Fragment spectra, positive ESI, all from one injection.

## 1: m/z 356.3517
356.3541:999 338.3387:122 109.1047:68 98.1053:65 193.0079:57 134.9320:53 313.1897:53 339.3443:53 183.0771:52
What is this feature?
Ion formula probably C22H46NO2+. tR 5.9 min.

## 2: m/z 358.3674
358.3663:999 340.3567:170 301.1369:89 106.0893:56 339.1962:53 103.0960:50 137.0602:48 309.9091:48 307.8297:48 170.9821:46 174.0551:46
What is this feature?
Likely formula C22H47NO2 ([M+H]+, ion C22H48NO2+). tR 6.3 min.

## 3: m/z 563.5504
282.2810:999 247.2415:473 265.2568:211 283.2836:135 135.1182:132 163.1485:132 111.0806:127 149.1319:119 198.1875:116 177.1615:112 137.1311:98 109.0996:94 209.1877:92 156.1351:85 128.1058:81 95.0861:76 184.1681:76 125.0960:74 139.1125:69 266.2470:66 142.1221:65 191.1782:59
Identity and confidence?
Ion formula probably C36H71N2O2+. The call may need more than this one scan. tR 7.2 min.

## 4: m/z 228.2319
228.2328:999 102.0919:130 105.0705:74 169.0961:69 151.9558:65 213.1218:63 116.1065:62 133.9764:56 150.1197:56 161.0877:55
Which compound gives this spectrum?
Likely formula C14H29NO ([M+H]+, ion C14H30NO+). tR 6.4 min.

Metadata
MS platform: maXis
Run type: blank
Method: positive ESI, C18, maXis qTOF
Data set: BileAcid - AnimalExtracts 88 positive
MassIVE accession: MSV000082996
